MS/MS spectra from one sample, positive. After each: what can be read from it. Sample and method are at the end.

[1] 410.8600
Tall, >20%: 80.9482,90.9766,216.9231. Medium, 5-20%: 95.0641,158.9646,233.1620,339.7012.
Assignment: Likely inorganic or metal-containing ion. Estimated probability 0.80. Retention time: 13.9 min.

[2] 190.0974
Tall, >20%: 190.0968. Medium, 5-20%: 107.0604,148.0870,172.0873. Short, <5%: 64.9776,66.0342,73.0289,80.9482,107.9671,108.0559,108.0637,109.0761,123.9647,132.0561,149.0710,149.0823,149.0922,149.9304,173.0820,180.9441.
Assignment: Ion C10H12N3O+, likely [M+H]+ of C10H11N3O; structure open. Estimated probability 0.75. Retention time: 13.8 min.
Structure candidates for C10H11N3O [M+H]+, most likely first: Cc1cc(C)n2c(=O)cc(C)nc2n1 (in silico) 10%; not listed 90%
Peak formulas, by exact mass: 66.0342 C4H4N+; 107.0604 C6H7N2+ (loss of C4H5NO); 108.0559 C5H6N3+ (loss of C5H6O); 109.0761 C6H9N2+ (loss of C4H3NO); 132.0561 C7H6N3+ (loss of C3H6O); 148.0870 C8H10N3+ (loss of C2H2O); 149.0710 C8H9N2O+ (loss of C2H3N); 172.0873 C10H10N3+ (loss of H2O); 190.0968 C10H12N3O+ (precursor)

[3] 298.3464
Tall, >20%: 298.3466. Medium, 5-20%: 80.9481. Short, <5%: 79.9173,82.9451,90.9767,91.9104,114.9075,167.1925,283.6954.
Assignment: Tentative composition C20H44N+. Retention time: 13.9 min.

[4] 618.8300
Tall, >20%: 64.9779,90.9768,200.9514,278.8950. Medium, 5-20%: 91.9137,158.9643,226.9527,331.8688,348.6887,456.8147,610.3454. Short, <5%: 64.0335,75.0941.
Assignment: Likely inorganic or metal-containing ion. Estimated probability 0.80. Retention time: 13.9 min.

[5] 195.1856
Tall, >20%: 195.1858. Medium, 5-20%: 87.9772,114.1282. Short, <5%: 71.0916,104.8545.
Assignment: Tentative composition C12H23N2+. Retention time: 12.8 min.

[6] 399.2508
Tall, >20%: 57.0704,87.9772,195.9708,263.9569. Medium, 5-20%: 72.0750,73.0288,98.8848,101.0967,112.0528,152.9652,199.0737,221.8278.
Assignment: Composition C18H40O7P+; not identified further. Some main peaks are unassigned, so the spectrum may be mixed. Retention time: 12.6 min.

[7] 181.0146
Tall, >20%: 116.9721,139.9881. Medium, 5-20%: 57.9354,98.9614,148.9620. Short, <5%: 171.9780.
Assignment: Likely inorganic or metal-containing ion. Estimated probability 0.80. Retention time: 12.3 min.

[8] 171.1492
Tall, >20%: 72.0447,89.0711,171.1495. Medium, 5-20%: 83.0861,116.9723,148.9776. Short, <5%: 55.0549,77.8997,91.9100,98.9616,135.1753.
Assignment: Ion C9H19N2O+, likely [M+H]+ of C9H18N2O; structure open. Estimated probability 0.90. Retention time: 12.3 min.
Structure candidates for C9H18N2O [M+H]+, most likely first: 3-Cyclohexyl-1,1-dimethylurea, CN(C)C(=O)NC1CCCCC1 14%; not listed 86%
Peak formulas, by exact mass: 55.0549 C4H7+; 72.0447 C3H6NO+ (loss of C6H13N); 83.0861 C6H11+ (loss of C3H8N2O); 89.0711 C3H9N2O+ (loss of C6H10); 171.1495 C9H19N2O+ (precursor)

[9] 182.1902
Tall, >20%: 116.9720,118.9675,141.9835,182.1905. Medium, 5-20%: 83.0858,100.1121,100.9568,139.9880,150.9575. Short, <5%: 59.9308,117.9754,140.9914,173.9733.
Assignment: Composition C12H24N+; not identified further. Some main peaks are unassigned, so the spectrum may be mixed. Retention time: 12.5 min.

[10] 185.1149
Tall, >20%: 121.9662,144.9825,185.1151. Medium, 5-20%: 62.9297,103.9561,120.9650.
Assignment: Likely inorganic or metal-containing ion. Estimated probability 0.80. Retention time: 13.5 min.

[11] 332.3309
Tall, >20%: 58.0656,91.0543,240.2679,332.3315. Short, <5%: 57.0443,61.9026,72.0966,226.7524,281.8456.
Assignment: Likely Benzyl-dimethyl-tetradecylammonium, CCCCCCCCCCCCCC[N+](C)(C)Cc1ccccc1 or a close isomer (C23H42N, [M]+). Likely class: Benzene and substituted derivatives. Estimated probability 0.71. Retention time: 13.9 min.
Structure candidates for C23H42N [M]+, most likely first: Benzyl-dimethyl-tetradecylammonium, CCCCCCCCCCCCCC[N+](C)(C)Cc1ccccc1 71%; not listed 29%
Peak formulas, by exact mass: 58.0656 C3H8N+; 91.0543 C7H7+; 240.2679 C16H34N+ (loss of C7H8); 332.3315 C23H42N+ (precursor)

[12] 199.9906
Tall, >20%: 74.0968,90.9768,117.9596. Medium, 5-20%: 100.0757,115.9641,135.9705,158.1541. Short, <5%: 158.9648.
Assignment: Likely inorganic or metal-containing ion. Estimated probability 0.80. Retention time: 12.1 min.

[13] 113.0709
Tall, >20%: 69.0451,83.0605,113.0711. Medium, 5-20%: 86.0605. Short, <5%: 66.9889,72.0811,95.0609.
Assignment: Ion C5H9N2O+, likely [M+H]+ of C5H8N2O; structure open. Estimated probability 0.77. Retention time: 13.4 min.
Peak formulas, by exact mass: 69.0451 C3H5N2+ (loss of C2H4O); 83.0605 C4H7N2+ (loss of CH2O); 86.0605 C4H8NO+ (loss of HCN); 95.0609 C5H7N2+ (loss of H2O); 113.0711 C5H9N2O+ (precursor)

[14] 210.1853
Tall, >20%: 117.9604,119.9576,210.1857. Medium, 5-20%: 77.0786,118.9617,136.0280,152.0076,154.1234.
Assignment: Precursor loses C4H8 to 154.1234. Formula: undetermined. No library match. Retention time: 12.2 min.

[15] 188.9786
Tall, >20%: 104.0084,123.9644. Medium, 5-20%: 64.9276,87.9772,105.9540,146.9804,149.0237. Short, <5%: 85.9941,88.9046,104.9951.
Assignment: Likely inorganic or metal-containing ion. Estimated probability 0.80. Retention time: 12.1 min.

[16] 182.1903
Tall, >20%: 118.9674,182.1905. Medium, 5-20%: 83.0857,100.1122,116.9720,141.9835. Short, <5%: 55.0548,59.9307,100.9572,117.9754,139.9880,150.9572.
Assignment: Composition C12H24N+; not identified further. Retention time: 13.0 min.

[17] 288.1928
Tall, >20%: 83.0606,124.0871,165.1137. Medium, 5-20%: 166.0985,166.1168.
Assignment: Formula: undetermined. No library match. Retention time: 13.9 min.

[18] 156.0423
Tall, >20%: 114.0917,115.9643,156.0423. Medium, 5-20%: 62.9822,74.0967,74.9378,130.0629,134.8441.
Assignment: Tentative composition C5H11KNO2+. Another ion of the same compound would help confirm this. Retention time: 12.4 min.

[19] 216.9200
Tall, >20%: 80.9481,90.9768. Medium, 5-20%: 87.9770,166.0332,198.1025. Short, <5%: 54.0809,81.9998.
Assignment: Likely inorganic or metal-containing ion. Estimated probability 0.65. Retention time: 12.7 min.

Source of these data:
Instrument: Q Exactive
Run details: run type: blank
Data set: ONR Primary - Rat - fecal
